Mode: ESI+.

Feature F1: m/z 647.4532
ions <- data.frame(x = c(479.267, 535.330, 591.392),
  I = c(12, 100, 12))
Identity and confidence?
Likely Irgafos 168, CC(C)(C)c1ccc(OP(Oc2ccc(C(C)(C)C)cc2C(C)(C)C)Oc2ccc(C(C)(C)C)cc2C(C)(C)C)c(C(C)(C)C)c1 or a close isomer (C42H63O3P, [M+H]+). Likely class: Benzene and substituted derivatives. Estimated probability 0.72. tR 2788 s.
Assigned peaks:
- 591.392: C38H56O3P+ (C4H8 lost)
- 535.330: C34H48O3P+
- 479.267: C30H40O3P+
Ranked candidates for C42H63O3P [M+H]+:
- 41% Irgafos 168, CC(C)(C)c1ccc(OP(Oc2ccc(C(C)(C)C)cc2C(C)(C)C)Oc2ccc(C(C)(C)C)cc2C(C)(C)C)c(C(C)(C)C)c1
- 59% not listed

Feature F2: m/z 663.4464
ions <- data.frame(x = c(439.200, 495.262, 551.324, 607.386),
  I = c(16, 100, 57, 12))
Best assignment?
Likely Tris(2,4-di-tert-butylphenyl)phosphate, CC(C)(C)c1ccc(OP(=O)(Oc2ccc(C(C)(C)C)cc2C(C)(C)C)Oc2ccc(C(C)(C)C)cc2C(C)(C)C)c(C(C)(C)C)c1 or a close isomer (C42H63O4P, [M+H]+). Likely class: Organic phosphoric acids and derivatives. Estimated probability 0.75. tR 2812 s.
Assigned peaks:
- 607.386: C38H56O4P+ (C4H8 lost)
- 551.324: C34H48O4P+
- 495.262: C30H40O4P+
- 439.200: C26H32O4P+
Ranked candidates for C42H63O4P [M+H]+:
- 40% Tris(2,4-di-tert-butylphenyl)phosphate, CC(C)(C)c1ccc(OP(=O)(Oc2ccc(C(C)(C)C)cc2C(C)(C)C)Oc2ccc(C(C)(C)C)cc2C(C)(C)C)c(C(C)(C)C)c1
- 4% tris(3,5-ditert-butylphenyl) phosphate, CC(C)(C)c1cc(OP(=O)(Oc2cc(C(C)(C)C)cc(C(C)(C)C)c2)Oc2cc(C(C)(C)C)cc(C(C)(C)C)c2)cc(C(C)(C)C)c1
- 56% not listed

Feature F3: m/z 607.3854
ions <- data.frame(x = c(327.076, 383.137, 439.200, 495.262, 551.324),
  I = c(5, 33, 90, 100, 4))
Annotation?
Likely formula C38H55O4P ([M+H]+, ion C38H56O4P+). Estimated probability 0.88. tR 2825 s.
Assigned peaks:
- 551.324: C34H48O4P+ (C4H8 lost)
- 495.262: C30H40O4P+
- 439.200: C26H32O4P+
- 383.137: C22H24O4P+
- 327.076: C18H16O4P+
Ranked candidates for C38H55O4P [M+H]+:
- 16% CC(C)(C)c1ccc(OP(=O)(Oc2ccc(C(C)(C)C)cc2C(C)(C)C)Oc2ccc(C(C)(C)C)cc2C(C)(C)C)cc1 (in silico)
- 4% (2-tert-butylphenyl) bis(2,4-ditert-butylphenyl) phosphate, CC(C)(C)c1ccc(OP(=O)(Oc2ccccc2C(C)(C)C)Oc2ccc(C(C)(C)C)cc2C(C)(C)C)c(C(C)(C)C)c1
- 80% not listed

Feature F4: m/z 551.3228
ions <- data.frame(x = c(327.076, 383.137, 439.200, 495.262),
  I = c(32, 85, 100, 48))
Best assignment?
[M+H]+ of C34H47O4P; a weak lead is bis(2,4-ditert-butylphenyl) phenyl phosphate, CC(C)(C)c1ccc(OP(=O)(Oc2ccccc2)Oc2ccc(C(C)(C)C)cc2C(C)(C)C)c(C(C)(C)C)c1 or something close to it. Likely class: Organic phosphoric acids and derivatives. Estimated probability 0.52. tR 2834 s.
Assigned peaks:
- 495.262: C30H40O4P+ (C4H8 lost)
- 439.200: C26H32O4P+
- 383.137: C22H24O4P+
- 327.076: C18H16O4P+
Ranked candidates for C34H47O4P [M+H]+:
- 34% bis(2,4-ditert-butylphenyl) phenyl phosphate, CC(C)(C)c1ccc(OP(=O)(Oc2ccccc2)Oc2ccc(C(C)(C)C)cc2C(C)(C)C)c(C(C)(C)C)c1
- 66% not listed

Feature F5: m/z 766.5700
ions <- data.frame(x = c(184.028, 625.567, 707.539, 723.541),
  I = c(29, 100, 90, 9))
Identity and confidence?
Ion formula probably C44H81NO7P+. This scan alone may not settle the call. Estimated probability 0.82. tR 2840 s.
Assigned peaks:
- 184.028: C8H9O3P+•

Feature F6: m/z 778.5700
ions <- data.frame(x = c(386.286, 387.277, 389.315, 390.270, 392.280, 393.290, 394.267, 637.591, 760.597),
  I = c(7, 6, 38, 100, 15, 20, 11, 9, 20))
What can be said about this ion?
Composition C45H81NO7P+; not identified further. This scan alone may not settle the call. tR 2846 s.

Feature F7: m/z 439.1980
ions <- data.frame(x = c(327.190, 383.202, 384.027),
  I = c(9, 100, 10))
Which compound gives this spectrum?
Ion formula probably C26H32O4P+. This scan alone may not settle the call. Much of the strong signal is not assigned to this ion. tR 2850 s.

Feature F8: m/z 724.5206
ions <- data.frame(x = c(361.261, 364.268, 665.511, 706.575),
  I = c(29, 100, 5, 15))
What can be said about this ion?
Ion formula probably C41H75NO7P+. This scan alone may not settle the call. tR 2860 s.

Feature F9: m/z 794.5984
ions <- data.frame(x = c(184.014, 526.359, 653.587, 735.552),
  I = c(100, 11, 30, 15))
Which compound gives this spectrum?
Ion formula probably C46H85NO7P+. tR 2874 s.
Assigned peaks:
- 735.552: C43H78NO6P+•
- 184.014: C7H7NO3P+

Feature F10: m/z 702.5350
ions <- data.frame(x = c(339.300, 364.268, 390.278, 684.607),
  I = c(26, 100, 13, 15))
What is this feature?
Ion formula probably C39H77NO7P+. This scan alone may not settle the call. tR 2875 s.

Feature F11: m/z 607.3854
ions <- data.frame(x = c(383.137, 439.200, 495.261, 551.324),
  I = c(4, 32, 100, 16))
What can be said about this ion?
Likely formula C38H55O4P ([M+H]+, ion C38H56O4P+). Estimated probability 0.88. tR 2887 s.
Assigned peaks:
- 551.324: C34H48O4P+ (C4H8 lost)
- 495.261: C30H40O4P+
- 439.200: C26H32O4P+
- 383.137: C22H24O4P+
Ranked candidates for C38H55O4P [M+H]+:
- 16% CC(C)(C)c1ccc(OP(=O)(Oc2ccc(C(C)(C)C)cc2C(C)(C)C)Oc2ccc(C(C)(C)C)cc2C(C)(C)C)cc1 (in silico)
- 4% (2-tert-butylphenyl) bis(2,4-ditert-butylphenyl) phosphate, CC(C)(C)c1ccc(OP(=O)(Oc2ccccc2C(C)(C)C)Oc2ccc(C(C)(C)C)cc2C(C)(C)C)c(C(C)(C)C)c1
- 80% not listed

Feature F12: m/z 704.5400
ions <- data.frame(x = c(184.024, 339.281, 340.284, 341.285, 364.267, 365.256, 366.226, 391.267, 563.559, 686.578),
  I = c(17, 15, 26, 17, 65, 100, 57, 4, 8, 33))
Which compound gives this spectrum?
Ion formula probably C42H74NO7+. This scan alone may not settle the call. tR 2898 s.

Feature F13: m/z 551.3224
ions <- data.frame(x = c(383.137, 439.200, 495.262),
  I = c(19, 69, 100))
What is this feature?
Likely formula C34H47O4P ([M+H]+, ion C34H48O4P+). Estimated probability 0.75. tR 2898 s.
Assigned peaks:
- 495.262: C30H40O4P+ (C4H8 lost)
- 439.200: C26H32O4P+
- 383.137: C22H24O4P+
Ranked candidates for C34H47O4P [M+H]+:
- 14% bis(2,4-ditert-butylphenyl) phenyl phosphate, CC(C)(C)c1ccc(OP(=O)(Oc2ccccc2)Oc2ccc(C(C)(C)C)cc2C(C)(C)C)c(C(C)(C)C)c1
- 3% CC(C)(C)c1ccc(OP(=O)(Oc2ccc(C(C)(C)C)cc2)Oc2ccc(C(C)(C)C)cc2C(C)(C)C)cc1 (in silico)
- 83% not listed

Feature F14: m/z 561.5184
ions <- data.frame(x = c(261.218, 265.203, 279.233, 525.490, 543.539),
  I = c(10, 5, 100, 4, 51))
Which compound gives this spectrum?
Ion formula probably C37H69O3+. This scan alone may not settle the call. tR 2910 s.

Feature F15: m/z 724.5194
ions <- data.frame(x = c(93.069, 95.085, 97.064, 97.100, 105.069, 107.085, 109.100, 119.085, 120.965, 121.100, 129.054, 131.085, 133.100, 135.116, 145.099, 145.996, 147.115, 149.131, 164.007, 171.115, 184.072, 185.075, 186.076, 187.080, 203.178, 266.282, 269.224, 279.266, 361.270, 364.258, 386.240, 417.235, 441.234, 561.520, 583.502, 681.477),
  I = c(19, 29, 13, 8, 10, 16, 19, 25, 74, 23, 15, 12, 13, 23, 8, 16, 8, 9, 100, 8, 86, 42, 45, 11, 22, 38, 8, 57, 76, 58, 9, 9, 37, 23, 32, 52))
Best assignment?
Ion formula probably C41H75NO7P+. Likely class: Glycerophospholipids. Estimated probability 0.86. tR 2927 s.
Assigned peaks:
- 681.477: C39H70O7P+ (C2H5N lost)
- 583.502: C39H67O3+
- 561.520: C37H69O3+
- 364.258: C18H39NO4P+
- 361.270: C23H37O3+
- 279.266: C19H35O+
- 269.224: C20H29+
- 266.282: C18H36N+
- 203.178: C15H23+
- 184.072: C5H15NO4P+
- 171.115: C13H15+
- 149.131: C11H17+
- 147.115: C11H15+
- 145.099: C11H13+
- 135.116: C10H15+
- 133.100: C10H13+
- 131.085: C10H11+
- 129.054: C6H9O3+
- 121.100: C9H13+
- 119.085: C9H11+
- 109.100: C8H13+
- 107.085: C8H11+
- 105.069: C8H9+
- 97.100: C7H13+
- 97.064: C6H9O+
- 95.085: C7H11+
- 93.069: C7H9+

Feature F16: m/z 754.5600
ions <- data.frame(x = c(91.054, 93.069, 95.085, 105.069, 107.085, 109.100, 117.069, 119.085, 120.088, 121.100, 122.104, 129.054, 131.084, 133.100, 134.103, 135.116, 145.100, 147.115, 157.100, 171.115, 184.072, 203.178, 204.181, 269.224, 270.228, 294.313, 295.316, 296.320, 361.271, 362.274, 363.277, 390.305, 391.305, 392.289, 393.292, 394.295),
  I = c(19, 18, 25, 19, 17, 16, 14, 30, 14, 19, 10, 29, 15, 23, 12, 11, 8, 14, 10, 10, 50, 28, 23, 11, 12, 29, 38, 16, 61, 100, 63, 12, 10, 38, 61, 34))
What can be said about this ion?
Fragments with one fitting formula: 171.115 C13H15+, 157.100 C12H13+, 147.115 C11H15+, 145.100 C11H13+, 135.116 C10H15+, 133.100 C10H13+, 131.084 C10H11+, 129.054 C6H9O3+, 121.100 C9H13+, 119.085 C9H11+, 117.069 C9H9+, 109.100 C8H13+, 107.085 C8H11+, 105.069 C8H9+, 95.085 C7H11+, 93.069 C7H9+, 91.054 C7H7+. tR 2929 s.

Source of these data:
Species: Homo sapiens
Mass spectrometer: LTQ Orbitrap Velos
Preparation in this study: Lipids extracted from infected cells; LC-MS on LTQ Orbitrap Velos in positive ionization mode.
Sample metadata: dose: MOI 5; time: 72 h post-infection; material: cells; treatment: icSARS-CoV delta ORF6 mutant infection; strain: 2B4; method: lipidomics, positive ionization, LTQ Orbitrap Velos
Data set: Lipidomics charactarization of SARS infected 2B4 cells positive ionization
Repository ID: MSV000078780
